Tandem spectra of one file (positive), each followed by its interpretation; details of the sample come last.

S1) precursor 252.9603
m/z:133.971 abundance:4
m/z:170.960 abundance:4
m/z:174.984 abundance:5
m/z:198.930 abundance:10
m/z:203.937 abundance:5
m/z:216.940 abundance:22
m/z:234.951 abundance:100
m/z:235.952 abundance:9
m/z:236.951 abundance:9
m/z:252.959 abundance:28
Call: Reads as inorganic or metal-containing ion. Estimated probability 0.80. Observed at 2.2 min.

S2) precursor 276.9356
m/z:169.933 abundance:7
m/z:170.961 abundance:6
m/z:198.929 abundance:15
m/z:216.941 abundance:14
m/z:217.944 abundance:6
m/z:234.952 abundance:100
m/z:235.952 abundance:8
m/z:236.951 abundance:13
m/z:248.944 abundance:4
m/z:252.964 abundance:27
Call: Reads as inorganic or metal-containing ion. Estimated probability 0.80. Observed at 2.5 min.

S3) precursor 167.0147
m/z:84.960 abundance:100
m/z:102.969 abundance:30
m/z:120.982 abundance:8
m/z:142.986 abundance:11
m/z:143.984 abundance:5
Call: Reads as inorganic or metal-containing ion. Estimated probability 0.80. Observed at 2.6 min.

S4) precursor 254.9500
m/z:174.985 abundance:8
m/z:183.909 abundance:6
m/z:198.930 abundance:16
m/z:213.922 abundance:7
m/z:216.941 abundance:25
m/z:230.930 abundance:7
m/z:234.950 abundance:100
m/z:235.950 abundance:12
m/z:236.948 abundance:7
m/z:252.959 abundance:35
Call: Reads as inorganic or metal-containing ion. Estimated probability 0.80. Observed at 2.6 min.

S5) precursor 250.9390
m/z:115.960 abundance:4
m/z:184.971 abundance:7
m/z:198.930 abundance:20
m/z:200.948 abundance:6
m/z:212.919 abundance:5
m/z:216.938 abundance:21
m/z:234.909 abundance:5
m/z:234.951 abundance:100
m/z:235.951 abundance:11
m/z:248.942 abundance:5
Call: Reads as inorganic or metal-containing ion. Estimated probability 0.80. Observed at 2.7 min.

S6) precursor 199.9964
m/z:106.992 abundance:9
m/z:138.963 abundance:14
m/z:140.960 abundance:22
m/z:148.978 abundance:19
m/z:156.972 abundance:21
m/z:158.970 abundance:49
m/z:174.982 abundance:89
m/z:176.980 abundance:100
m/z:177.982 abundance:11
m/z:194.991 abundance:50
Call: Reads as inorganic or metal-containing ion. Estimated probability 0.80. Observed at 2.7 min.

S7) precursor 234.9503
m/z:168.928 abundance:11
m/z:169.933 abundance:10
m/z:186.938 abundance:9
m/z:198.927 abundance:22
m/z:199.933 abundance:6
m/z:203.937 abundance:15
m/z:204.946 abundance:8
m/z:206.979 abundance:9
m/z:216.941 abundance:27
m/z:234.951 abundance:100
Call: Reads as inorganic or metal-containing ion. A better scan would help confirm this. Estimated probability 0.75. Observed at 2.8 min.

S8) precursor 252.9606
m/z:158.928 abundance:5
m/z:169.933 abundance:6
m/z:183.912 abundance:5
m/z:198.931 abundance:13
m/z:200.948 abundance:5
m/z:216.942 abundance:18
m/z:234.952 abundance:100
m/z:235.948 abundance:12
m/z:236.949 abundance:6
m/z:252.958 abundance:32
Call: Reads as inorganic or metal-containing ion. Estimated probability 0.80. Observed at 2.8 min.

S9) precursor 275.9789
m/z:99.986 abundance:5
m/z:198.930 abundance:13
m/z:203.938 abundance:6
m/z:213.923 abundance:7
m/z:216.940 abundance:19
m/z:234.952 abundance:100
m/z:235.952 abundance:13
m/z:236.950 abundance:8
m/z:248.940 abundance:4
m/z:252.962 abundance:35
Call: Reads as inorganic or metal-containing ion. Estimated probability 0.80. Observed at 3.0 min.

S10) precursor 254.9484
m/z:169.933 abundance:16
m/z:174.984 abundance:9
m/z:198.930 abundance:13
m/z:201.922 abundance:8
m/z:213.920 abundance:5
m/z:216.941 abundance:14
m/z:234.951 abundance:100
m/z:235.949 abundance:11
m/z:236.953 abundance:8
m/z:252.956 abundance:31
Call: Reads as inorganic or metal-containing ion. Estimated probability 0.80. Observed at 3.1 min.

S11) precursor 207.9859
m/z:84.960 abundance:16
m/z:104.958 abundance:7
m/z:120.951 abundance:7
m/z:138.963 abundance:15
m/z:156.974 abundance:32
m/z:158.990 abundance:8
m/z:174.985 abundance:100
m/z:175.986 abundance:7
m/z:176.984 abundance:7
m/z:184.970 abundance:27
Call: Reads as inorganic or metal-containing ion. Estimated probability 0.80. Observed at 3.2 min.

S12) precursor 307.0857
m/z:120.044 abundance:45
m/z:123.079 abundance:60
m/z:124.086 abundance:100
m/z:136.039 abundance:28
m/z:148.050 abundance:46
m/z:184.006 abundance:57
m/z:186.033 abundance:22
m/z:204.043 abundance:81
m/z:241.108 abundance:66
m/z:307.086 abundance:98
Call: [M+H]+ of C13H14N4O3S, probably Cc1cc(C)nc(NS(=O)(=O)c2ccc(NC=O)cc2)n1. Class: Benzene and substituted derivatives. Estimated probability 0.73. Observed at 3.2 min.
Fragment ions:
307.086: precursor
241.108: C13H13N4O+ (loss of H2O2S)
204.043: C6H10N3O3S+
186.033: C6H8N3O2S+
184.006: C7H6NO3S+
148.050: C7H6N3O+
136.039: C7H6NO2+
124.086: C6H10N3+
123.079: C6H9N3+•
120.044: C7H6NO+
Structure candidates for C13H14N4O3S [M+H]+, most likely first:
Cc1cc(C)nc(NS(=O)(=O)c2ccc(NC=O)cc2)n1 73%
not listed 27%

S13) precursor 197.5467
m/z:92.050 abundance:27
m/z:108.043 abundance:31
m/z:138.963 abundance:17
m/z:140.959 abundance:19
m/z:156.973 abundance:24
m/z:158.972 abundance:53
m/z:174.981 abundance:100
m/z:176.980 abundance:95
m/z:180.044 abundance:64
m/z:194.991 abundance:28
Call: Unknown. Observed at 3.3 min.

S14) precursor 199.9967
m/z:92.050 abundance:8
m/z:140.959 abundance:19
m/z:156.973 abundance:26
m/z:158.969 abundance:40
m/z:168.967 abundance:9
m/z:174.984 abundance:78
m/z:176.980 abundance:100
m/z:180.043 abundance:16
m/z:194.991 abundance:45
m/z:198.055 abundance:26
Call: Reads as inorganic or metal-containing ion. Estimated probability 0.80. Observed at 3.3 min.

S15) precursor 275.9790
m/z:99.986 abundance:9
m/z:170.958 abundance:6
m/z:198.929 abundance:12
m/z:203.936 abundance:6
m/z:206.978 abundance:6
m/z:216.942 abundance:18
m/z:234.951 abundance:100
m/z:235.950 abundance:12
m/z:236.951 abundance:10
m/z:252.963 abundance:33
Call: Reads as inorganic or metal-containing ion. Estimated probability 0.80. Observed at 3.6 min.

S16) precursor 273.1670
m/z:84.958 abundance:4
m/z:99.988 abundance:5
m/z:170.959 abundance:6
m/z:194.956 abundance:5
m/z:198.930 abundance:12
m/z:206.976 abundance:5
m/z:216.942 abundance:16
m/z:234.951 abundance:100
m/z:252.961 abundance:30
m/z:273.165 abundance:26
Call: Reads as inorganic or metal-containing ion. Estimated probability 0.80. Observed at 3.7 min.

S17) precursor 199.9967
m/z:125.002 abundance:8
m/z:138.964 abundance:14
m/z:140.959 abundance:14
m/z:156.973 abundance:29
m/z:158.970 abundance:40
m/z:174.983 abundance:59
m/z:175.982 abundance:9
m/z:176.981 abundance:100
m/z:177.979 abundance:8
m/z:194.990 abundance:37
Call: Reads as inorganic or metal-containing ion. Estimated probability 0.80. Observed at 3.8 min.

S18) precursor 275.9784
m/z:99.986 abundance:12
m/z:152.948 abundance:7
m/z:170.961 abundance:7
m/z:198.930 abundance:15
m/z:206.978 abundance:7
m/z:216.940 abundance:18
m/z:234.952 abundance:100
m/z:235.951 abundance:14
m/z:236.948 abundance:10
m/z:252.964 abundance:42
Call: Reads as inorganic or metal-containing ion. Estimated probability 0.80. Observed at 4.1 min.

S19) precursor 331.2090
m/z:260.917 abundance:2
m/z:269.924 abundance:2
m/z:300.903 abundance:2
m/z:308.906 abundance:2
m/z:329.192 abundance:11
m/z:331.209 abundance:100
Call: Formula candidates: C21H31OS+ (38% of fragment height). Observed at 4.1 min.

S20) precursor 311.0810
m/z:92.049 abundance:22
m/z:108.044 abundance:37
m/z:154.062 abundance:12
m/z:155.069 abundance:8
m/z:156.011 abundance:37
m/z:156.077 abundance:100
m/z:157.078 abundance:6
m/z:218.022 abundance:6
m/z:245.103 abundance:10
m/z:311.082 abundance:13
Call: [M+H]+ of C12H14N4O4S, probably Sulfadimethoxine, COc1cc(NS(=O)(=O)c2ccc(N)cc2)nc(OC)n1. Class: Benzene and substituted derivatives. Estimated probability 0.79. Observed at 4.2 min.
Fragment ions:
311.082: precursor
245.103: C12H13N4O2+ (loss of H2O2S)
218.022: C6H8N3O4S+ (loss of C6H7N)
156.077: C6H10N3O2+
156.011: C6H6NO2S+
154.062: C6H8N3O2+
108.044: C6H6NO+
92.049: C6H6N+
Structure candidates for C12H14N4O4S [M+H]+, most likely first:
Sulfadimethoxine, COc1cc(NS(=O)(=O)c2ccc(N)cc2)nc(OC)n1 79%
sulphamoprine, COc1cc(OC)nc(NS(=O)(=O)c2ccc(N)cc2)n1 9%
Sulfadoxine, COc1ncnc(NS(=O)(=O)c2ccc(N)cc2)c1OC 5%
not listed 7%

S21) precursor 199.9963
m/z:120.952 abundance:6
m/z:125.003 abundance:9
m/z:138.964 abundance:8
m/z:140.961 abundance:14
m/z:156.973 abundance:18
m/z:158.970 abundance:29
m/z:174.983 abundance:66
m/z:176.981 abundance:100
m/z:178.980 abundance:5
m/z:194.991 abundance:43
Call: Reads as inorganic or metal-containing ion. Estimated probability 0.80. Observed at 4.3 min.

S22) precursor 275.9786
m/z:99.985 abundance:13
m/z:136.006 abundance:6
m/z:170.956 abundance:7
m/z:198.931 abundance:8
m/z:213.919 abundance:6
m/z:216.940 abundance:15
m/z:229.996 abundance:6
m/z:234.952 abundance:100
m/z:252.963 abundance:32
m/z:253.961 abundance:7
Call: Reads as inorganic or metal-containing ion. Estimated probability 0.80. Observed at 4.6 min.

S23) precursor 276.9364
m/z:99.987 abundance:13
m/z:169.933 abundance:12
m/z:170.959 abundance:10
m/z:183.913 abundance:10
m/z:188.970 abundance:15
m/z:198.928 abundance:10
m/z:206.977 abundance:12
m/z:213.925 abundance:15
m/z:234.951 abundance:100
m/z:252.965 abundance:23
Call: Reads as inorganic or metal-containing ion. Estimated probability 0.80. Observed at 5.0 min.

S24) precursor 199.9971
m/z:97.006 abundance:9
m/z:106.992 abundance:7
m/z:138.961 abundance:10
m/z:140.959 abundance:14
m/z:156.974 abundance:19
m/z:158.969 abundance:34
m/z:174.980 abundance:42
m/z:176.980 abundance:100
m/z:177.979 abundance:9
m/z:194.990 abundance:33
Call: Reads as inorganic or metal-containing ion. Estimated probability 0.80. Observed at 5.4 min.

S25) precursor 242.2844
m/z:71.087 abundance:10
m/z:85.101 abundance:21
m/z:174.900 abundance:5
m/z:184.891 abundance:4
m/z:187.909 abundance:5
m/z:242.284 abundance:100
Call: The ion is C16H36N+. Observed at 6.8 min.

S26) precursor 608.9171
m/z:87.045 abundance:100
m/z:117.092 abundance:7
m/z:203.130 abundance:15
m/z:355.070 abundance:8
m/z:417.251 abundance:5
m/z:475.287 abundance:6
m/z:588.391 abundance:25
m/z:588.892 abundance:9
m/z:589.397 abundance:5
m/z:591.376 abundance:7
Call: No confident match or formula. Observed at 8.7 min.

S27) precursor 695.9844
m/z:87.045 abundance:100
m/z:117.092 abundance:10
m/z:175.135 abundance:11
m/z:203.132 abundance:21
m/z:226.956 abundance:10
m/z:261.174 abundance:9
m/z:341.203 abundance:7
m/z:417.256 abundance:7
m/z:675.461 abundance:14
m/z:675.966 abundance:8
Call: Not annotated. Observed at 9.0 min.

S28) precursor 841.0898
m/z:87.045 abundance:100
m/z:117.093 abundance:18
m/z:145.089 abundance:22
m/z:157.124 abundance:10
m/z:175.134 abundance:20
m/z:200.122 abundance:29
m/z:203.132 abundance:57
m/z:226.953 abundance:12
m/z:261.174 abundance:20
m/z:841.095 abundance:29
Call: No annotation. Observed at 10.0 min.

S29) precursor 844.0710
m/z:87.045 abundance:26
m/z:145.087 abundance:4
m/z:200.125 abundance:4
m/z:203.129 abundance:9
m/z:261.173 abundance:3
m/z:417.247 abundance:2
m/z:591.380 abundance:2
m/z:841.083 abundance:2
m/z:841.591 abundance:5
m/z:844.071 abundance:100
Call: Not annotated. Observed at 10.0 min.

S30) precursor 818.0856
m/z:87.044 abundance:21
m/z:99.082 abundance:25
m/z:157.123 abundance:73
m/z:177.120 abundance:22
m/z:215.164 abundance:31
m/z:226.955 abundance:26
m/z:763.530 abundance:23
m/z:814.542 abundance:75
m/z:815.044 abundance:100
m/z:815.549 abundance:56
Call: No annotation. Observed at 10.6 min.

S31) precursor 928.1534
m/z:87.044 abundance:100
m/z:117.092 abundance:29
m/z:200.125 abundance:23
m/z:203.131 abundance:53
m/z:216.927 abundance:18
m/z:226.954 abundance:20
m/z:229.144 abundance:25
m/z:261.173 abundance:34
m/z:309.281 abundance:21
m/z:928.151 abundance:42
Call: Unknown. Observed at 10.7 min.

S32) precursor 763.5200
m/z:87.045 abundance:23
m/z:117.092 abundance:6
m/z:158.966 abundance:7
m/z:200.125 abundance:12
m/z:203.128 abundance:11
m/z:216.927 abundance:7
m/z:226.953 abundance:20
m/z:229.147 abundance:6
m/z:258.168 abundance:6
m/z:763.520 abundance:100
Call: No confident match or formula. Observed at 10.8 min.

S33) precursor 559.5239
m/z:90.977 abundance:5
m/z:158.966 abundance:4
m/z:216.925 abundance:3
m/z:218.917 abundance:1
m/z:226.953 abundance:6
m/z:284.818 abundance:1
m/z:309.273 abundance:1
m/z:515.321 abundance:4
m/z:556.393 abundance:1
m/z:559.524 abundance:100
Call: Reads as inorganic or metal-containing ion. Estimated probability 0.80. Observed at 11.2 min.

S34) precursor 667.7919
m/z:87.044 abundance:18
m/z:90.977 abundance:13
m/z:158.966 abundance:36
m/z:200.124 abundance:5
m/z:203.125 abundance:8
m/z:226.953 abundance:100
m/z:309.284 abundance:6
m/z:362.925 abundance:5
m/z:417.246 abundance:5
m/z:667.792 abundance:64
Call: Reads as inorganic or metal-containing ion. Estimated probability 0.80. Observed at 11.3 min.

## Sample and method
Sample origin: Mus musculus
Mass spectrometer: maXis
Preparation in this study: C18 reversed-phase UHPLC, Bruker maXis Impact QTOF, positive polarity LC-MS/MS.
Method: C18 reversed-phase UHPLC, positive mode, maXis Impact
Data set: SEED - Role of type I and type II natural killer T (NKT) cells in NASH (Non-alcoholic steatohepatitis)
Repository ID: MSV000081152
